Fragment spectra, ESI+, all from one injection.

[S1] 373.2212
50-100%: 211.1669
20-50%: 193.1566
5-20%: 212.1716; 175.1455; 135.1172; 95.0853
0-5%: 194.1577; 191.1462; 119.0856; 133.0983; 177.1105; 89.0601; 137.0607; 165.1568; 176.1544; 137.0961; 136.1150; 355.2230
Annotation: Ion formula C19H33O7+; adduct and structure open. A better scan would help confirm this. Much of the strong signal is not assigned to this ion. RT 187 s.

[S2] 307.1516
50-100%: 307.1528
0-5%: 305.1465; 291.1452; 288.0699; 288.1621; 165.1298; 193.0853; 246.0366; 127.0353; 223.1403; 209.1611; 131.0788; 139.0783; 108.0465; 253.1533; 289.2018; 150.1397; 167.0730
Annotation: Ion formula probably C15H24NaO5+. A better scan would help confirm this. RT 189 s.

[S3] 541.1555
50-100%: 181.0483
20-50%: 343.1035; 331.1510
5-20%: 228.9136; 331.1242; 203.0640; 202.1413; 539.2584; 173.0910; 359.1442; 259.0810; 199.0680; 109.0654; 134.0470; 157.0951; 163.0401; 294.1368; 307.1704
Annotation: Ion formula probably C24H29O14+. A better scan would help confirm this. RT 190 s.

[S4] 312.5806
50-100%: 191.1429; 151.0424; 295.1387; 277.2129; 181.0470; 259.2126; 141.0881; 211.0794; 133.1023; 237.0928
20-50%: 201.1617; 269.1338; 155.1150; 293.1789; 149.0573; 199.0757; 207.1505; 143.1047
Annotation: Unassigned. RT 194 s.

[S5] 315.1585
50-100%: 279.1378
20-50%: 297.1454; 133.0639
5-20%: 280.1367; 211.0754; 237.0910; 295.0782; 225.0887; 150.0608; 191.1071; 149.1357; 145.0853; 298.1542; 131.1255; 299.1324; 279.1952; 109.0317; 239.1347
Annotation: C19H23O4+; most likely C19H22O4 as [M+H]+. No structure assigned. RT 199 s.
Peaks: m/z 279.1378 C19H19O2+ (2 H2O lost); m/z 237.0910 C16H13O2+ (C3H10O2 lost); m/z 211.0754 C14H11O2+ (C5H12O2 lost); m/z 191.1071 C12H15O2+ (C7H8O2 lost); m/z 145.0853 C7H13O3+ (C12H10O lost); m/z 133.0639 C9H9O+ (C10H14O3 lost)

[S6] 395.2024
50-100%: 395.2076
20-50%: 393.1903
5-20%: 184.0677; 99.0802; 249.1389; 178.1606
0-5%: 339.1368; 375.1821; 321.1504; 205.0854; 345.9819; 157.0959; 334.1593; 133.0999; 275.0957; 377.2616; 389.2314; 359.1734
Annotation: Ion formula C19H32NaO7+; adduct and structure open. This ion alone may not settle the call. RT 187 s.

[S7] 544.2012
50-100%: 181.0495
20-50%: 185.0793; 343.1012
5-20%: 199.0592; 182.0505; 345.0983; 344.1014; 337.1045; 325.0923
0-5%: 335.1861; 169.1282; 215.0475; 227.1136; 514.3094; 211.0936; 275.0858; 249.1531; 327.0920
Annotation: [M+NH4]+ of C24H30O13; a weak lead is COc1cc(C(=O)OCC2OC(Oc3cc(OC)c(OC)c(OC)c3)C(O)C(O)C2O)cc(OC)c1O or something close to it. Class: Tannins. RT 197 s.
Chance of each structure for C24H30O13 [M+NH4]+: COc1cc(C(=O)OCC2OC(Oc3cc(OC)c(OC)c(OC)c3)C(O)C(O)C2O)cc(OC)c1O 0.38; something else 0.62
Peaks: m/z 343.1012 C15H19O9+; m/z 335.1861 C19H27O5+; m/z 325.0923 C15H17O8+; m/z 199.0592 C9H11O5+; m/z 185.0793 C9H13O4+; m/z 181.0495 C9H9O4+

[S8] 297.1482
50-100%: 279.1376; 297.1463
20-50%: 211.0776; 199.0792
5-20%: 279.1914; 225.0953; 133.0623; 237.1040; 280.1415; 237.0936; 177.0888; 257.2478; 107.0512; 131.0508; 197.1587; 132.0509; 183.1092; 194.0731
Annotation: C19H21O3+; most likely C19H20O3 as [M+H]+. No structure assigned. RT 199 s.

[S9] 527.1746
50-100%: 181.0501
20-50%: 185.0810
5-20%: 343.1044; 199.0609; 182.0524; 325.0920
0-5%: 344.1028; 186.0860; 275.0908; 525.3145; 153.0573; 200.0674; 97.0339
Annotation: [M+H]+ of C24H30O13; a weak lead is COc1cc(C(=O)OCC2OC(Oc3cc(OC)c(OC)c(OC)c3)C(O)C(O)C2O)cc(OC)c1O or something close to it. Class: Tannins. RT 192 s.
Chance of each structure for C24H30O13 [M+H]+: COc1cc(C(=O)OCC2OC(Oc3cc(OC)c(OC)c(OC)c3)C(O)C(O)C2O)cc(OC)c1O 0.12; COc1cc(OC)c(OC2OC(COC(=O)c3cc(OC)c(O)c(OC)c3)C(O)C(O)C2O)c(OC)c1 (in silico) 0.04; something else 0.84
Peaks: m/z 343.1044 C15H19O9+ (C9H12O4 lost); m/z 325.0920 C15H17O8+; m/z 199.0609 C9H11O5+; m/z 185.0810 C9H13O4+; m/z 181.0501 C9H9O4+

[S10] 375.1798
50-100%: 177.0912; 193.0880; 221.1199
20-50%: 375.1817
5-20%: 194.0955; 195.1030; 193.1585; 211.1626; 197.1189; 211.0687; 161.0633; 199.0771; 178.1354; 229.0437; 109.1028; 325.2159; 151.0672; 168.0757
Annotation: Ion formula C21H27O6+; adduct and structure open. A better scan would help confirm this. Much of the strong signal is not assigned to this ion. RT 184 s.

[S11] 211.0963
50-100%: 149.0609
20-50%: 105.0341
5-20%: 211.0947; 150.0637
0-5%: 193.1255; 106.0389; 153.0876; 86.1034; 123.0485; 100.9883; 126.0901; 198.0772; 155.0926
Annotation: Likely 2-(2-Hydroxyethoxy)ethyl benzoate, O=C(OCCOCCO)c1ccccc1 (C11H14O4, [M+H]+). Class: Benzene and substituted derivatives. RT 195 s.
Chance of each structure for C11H14O4 [M+H]+: 2-(2-Hydroxyethoxy)ethyl benzoate, O=C(OCCOCCO)c1ccccc1 0.76; something else 0.24
Peaks: m/z 211.0947 C11H15O4+ (precursor); m/z 149.0609 C9H9O2+ (C2H6O2 lost); m/z 105.0341 C7H5O+ benzoyl

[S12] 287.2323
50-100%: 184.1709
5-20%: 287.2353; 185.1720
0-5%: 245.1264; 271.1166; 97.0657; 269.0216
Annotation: C15H31N2O3+; most likely C15H30N2O3 as [M+H]+. No structure assigned. Class: Carboxylic acids and derivatives. RT 194 s.
Peaks: m/z 287.2353 C15H31N2O3+ (precursor); m/z 184.1709 C11H22NO+ (C4H9NO2 lost)

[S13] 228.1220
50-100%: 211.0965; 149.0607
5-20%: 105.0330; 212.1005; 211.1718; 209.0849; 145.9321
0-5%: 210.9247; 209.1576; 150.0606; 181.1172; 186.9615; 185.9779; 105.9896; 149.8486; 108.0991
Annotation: Likely 2-(2-Hydroxyethoxy)ethyl benzoate, O=C(OCCOCCO)c1ccccc1 (C11H14O4, [M+NH4]+). Class: Benzene and substituted derivatives. A better scan would help confirm this. RT 198 s.
Chance of each structure for C11H14O4 [M+NH4]+: 2-(2-Hydroxyethoxy)ethyl benzoate, O=C(OCCOCCO)c1ccccc1 0.71; something else 0.29
Peaks: m/z 211.0965 C11H15O4+ (NH3 lost); m/z 149.0607 C9H9O2+ (C2H9NO2 lost); m/z 105.0330 C7H5O+ benzoyl

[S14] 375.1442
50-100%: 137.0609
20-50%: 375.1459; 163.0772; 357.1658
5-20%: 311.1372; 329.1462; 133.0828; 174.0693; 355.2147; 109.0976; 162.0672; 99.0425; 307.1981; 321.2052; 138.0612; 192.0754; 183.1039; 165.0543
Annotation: Ion formula probably C20H23O7+. A better scan would help confirm this. Much of the strong signal is not assigned to this ion. RT 191 s.

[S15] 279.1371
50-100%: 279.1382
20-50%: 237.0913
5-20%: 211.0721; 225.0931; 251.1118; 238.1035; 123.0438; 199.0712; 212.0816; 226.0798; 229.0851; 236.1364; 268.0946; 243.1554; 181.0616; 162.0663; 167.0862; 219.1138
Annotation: Ion formula probably C19H19O2+. RT 198 s.

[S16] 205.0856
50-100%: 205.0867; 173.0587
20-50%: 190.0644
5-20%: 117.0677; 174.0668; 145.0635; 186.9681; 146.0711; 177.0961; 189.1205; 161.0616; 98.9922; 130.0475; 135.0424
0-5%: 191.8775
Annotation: Ion formula C12H13O3+; adduct and structure open. A better scan would help confirm this. RT 184 s.

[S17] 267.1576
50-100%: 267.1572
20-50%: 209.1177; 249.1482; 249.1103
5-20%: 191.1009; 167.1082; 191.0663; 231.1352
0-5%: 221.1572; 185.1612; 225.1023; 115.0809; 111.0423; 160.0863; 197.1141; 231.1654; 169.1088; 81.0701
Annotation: Ion formula probably C15H23O4+. RT 188 s.

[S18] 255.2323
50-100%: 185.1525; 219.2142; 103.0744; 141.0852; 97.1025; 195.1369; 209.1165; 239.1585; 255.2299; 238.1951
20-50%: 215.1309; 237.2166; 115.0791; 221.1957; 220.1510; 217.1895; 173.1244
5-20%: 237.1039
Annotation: Ion formula probably C16H31O2+. A better scan would help confirm this. RT 192 s.

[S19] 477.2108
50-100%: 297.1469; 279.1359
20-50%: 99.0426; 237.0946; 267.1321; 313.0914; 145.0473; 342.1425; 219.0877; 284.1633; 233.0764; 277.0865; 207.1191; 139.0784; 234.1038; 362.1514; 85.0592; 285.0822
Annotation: Ion formula C25H33O9+; adduct and structure open. A better scan would help confirm this. RT 199 s.

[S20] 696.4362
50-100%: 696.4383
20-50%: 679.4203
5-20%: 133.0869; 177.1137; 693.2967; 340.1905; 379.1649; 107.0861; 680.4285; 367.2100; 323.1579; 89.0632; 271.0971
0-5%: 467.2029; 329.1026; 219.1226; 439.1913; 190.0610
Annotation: Ion formula probably C30H66NO16+. A better scan would help confirm this. RT 185 s.

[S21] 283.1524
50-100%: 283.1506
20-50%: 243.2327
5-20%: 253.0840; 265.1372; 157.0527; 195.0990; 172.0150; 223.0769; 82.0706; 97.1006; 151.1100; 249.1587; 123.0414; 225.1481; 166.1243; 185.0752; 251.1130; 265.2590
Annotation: Losses from the precursor: C5H8O4 to 151.1100. Low-mass fragments fit 97.1006 C7H13+. RT 193 s.

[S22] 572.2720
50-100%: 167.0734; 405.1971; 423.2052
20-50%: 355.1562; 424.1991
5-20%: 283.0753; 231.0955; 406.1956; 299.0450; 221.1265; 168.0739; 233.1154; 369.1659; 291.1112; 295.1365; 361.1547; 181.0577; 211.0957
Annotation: Ion formula C27H42NO12+; adduct and structure open. A better scan would help confirm this. RT 182 s.
Peaks: m/z 424.1991 C21H30NO8+ (C6H12O4 lost); m/z 405.1971 C15H33O12+ (C12H9N lost); m/z 295.1365 C12H23O8+; m/z 283.0753 C20H11O2+; m/z 233.1154 C14H17O3+; m/z 211.0957 C11H15O4+

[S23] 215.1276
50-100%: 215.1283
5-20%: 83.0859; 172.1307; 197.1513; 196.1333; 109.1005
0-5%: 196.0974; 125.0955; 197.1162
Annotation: Ion formula probably C11H19O4+. A better scan would help confirm this. RT 193 s.

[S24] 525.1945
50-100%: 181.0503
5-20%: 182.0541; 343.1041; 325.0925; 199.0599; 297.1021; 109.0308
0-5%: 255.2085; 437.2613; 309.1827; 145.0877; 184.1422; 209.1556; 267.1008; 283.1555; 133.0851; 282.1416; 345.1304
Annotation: Ion formula probably C25H33O12+. RT 190 s.
Peaks: m/z 343.1041 C15H19O9+ (C10H14O3 lost); m/z 325.0925 C15H17O8+; m/z 199.0599 C9H11O5+; m/z 181.0503 C9H9O4+

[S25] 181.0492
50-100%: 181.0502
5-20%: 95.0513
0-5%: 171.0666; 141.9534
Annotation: Ion formula probably C9H9O4+. May be an in-source fragment. RT 193 s.

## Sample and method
Sample origin: Homo sapiens
Instrument: maXis
Preparation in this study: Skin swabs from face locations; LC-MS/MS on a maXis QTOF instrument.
Material: facial skin swab
Treatment: Colgate facial cleanser
Time: day 1, 24 hours after first use
Dataset: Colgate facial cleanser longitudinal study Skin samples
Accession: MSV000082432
